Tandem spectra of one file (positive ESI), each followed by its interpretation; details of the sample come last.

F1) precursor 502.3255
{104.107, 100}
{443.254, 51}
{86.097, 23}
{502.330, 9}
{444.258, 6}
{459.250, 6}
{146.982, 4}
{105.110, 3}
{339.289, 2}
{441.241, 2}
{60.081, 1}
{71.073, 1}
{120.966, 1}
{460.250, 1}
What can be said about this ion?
Mass differences fit C3H9N to 443.254. Likely formula C24H50NO6P ([M+Na]+, ion C24H50NNaO6P+). Class: Glycerophospholipids. Elutes at 386 s.

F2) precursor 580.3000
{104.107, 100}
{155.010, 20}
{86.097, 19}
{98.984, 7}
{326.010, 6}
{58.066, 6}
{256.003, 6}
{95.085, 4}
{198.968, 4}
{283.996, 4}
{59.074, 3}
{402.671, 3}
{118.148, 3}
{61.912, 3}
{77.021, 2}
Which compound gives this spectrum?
By mass alone: 104.107 C5H14NO+, 86.097 C5H12N+, 58.066 C3H8N+. Commonly read as 104.107 (choline), 86.097 (leucine or isoleucine immonium), though other structures fit. Elutes at 388 s.

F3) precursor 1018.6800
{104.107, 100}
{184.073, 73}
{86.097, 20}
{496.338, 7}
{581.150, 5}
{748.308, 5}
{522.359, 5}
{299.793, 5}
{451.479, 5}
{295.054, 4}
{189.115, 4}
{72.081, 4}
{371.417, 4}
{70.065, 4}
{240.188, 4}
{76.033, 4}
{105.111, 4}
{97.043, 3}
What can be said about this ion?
By mass alone: 104.107 C5H14NO+, 86.097 C5H12N+. Commonly read as 104.107 (choline), though other structures fit. Elutes at 389 s.

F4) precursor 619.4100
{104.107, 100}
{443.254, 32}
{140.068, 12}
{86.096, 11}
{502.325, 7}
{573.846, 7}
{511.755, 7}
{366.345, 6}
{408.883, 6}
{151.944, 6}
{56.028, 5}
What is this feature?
By mass alone: 104.107 C5H14NO+, 86.096 C5H12N+. Commonly read as 104.107 (choline), though other structures fit. Elutes at 390 s.

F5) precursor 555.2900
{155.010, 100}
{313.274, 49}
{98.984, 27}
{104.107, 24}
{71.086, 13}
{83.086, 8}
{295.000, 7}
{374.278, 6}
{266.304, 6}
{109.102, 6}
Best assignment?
A weak lead: LPI 16:0, C25H49O12P, [M+H-H2O]+. Elutes at 391 s.

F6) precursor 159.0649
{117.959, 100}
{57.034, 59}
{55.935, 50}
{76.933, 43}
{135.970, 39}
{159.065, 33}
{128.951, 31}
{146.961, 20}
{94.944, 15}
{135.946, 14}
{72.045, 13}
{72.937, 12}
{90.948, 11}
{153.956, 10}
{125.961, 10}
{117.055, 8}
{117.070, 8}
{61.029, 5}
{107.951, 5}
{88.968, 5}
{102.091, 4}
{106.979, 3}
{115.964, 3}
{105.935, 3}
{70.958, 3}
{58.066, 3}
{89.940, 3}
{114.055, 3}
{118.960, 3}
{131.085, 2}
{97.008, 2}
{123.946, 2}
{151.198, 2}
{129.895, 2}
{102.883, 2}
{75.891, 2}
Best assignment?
Main product ions: 117.055 C5H9O3+, 61.029 C2H5O2+, 57.034 C3H5O+. Likely formula C7H10O4 ([M+H]+, ion C7H11O4+). Elutes at 393 s.

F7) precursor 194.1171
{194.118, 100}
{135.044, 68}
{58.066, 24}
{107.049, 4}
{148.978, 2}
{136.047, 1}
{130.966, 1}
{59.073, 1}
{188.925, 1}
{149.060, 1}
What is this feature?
Mass differences fit C3H9N to 135.044. Main product ions: 135.044 C8H7O2+, 107.049 C7H7O+, 58.066 C3H8N+. [M]+ of C11H16NO2; best candidate, uncertain: (4-carboxyphenyl)methyl-trimethylazanium, C[N+](C)(C)Cc1ccc(C(=O)O)cc1. Elutes at 395 s.
Candidates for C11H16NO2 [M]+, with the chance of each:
  (4-carboxyphenyl)methyl-trimethylazanium, C[N+](C)(C)Cc1ccc(C(=O)O)cc1, p=0.58
  (3-carboxyphenyl)methyl-trimethylazanium, C[N+](C)(C)Cc1cccc(C(=O)O)c1, p=0.06
  other, p=0.36

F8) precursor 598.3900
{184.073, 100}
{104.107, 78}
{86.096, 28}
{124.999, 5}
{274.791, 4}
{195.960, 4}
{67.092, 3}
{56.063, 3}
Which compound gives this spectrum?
By mass alone: 104.107 C5H14NO+, 86.096 C5H12N+. Commonly read as 104.107 (choline), though other structures fit. Elutes at 395 s.

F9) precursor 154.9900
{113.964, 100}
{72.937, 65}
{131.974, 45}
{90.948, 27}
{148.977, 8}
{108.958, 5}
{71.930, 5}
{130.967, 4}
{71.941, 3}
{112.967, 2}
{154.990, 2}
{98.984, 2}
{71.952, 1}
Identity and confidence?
Reads as inorganic or metal-containing ion. Elutes at 397 s.

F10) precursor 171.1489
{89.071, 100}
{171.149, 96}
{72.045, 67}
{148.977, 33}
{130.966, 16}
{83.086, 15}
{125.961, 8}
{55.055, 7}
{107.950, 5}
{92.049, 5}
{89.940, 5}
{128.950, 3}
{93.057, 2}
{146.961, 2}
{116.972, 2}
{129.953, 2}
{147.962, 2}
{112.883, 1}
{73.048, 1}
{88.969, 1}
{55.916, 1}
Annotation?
[M+H]+ of C9H18N2O; best candidate, uncertain: 3-Cyclohexyl-1,1-dimethylurea, CN(C)C(=O)NC1CCCCC1. Elutes at 397 s.
Candidates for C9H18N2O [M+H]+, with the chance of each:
  3-Cyclohexyl-1,1-dimethylurea, CN(C)C(=O)NC1CCCCC1, p=0.57
  other, p=0.43

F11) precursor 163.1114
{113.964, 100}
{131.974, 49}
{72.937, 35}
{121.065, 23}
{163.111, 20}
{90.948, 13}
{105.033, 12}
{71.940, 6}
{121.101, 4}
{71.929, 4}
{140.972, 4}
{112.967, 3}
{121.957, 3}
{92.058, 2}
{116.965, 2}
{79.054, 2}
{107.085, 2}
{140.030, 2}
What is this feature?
Reads as inorganic or metal-containing ion. Elutes at 400 s.

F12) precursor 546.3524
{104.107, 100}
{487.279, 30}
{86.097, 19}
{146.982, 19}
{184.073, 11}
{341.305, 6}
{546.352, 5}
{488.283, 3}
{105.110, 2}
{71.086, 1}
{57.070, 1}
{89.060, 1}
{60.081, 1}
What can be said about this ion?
Mass differences fit C3H9N to 487.279. Likely formula C26H54NO7P ([M+Na]+, ion C26H54NNaO7P+). Elutes at 405 s.

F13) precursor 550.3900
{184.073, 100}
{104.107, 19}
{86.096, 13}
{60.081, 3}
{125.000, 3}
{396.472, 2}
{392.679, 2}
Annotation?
By mass alone: 104.107 C5H14NO+, 86.096 C5H12N+. Commonly read as 104.107 (choline), though other structures fit. Formula candidates: C35H52NO4+ 0.16. Elutes at 407 s.

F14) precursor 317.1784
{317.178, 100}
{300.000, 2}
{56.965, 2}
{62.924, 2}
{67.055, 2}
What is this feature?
Tentative composition C17H25N4S+. A better scan would help confirm this. Elutes at 408 s.

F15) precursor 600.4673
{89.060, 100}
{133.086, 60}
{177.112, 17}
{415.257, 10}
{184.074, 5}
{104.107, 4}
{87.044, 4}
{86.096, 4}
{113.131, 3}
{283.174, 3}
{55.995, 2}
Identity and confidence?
[M+NH4]+ of C30H62O10; probably Polidocanol, CCCCCCCCCCCCOCCOCCOCCOCCOCCOCCOCCOCCOCCO or a near isomer. Elutes at 409 s.
Candidates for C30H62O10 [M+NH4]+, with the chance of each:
  Polidocanol, CCCCCCCCCCCCOCCOCCOCCOCCOCCOCCOCCOCCOCCO, p=0.85
  other, p=0.15

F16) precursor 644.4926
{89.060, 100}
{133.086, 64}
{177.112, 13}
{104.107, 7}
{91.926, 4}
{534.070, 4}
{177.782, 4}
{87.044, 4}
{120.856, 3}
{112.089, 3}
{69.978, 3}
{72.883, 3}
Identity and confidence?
Peaks explained: 177.112 C8H17O4+, 133.086 C6H13O3+, 89.060 C4H9O2+. Likely formula C32H66O11 ([M+NH4]+, ion C32H70NO11+). Elutes at 409 s.
Candidates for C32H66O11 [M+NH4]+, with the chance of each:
  CCCCCCCCCCCCOCCOCCOCCOCCOCCOCCOCCOCCOCCOCCO, p=0.37
  CC(C)CC(C)CC(CC(C)C)OCCOCCOCCOCCOCCOCCOCCOCCOCCOCCO, p=0.06
  CCCCCCCCCCC(C)OCCOCCOCCOCCOCCOCCOCCOCCOCCOCCO (in silico), p=0.04
  other, p=0.53

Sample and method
Organism or sample type: Mus musculus
Mass spectrometer: Q Exactive
Study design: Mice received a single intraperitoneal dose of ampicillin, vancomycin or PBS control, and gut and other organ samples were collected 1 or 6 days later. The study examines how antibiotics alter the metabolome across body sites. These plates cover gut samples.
Extract: methanol-water (1:1)
Method: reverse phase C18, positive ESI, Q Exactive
Material: stomach
Dataset: ABX 3D Mouse Plates 1-16
MassIVE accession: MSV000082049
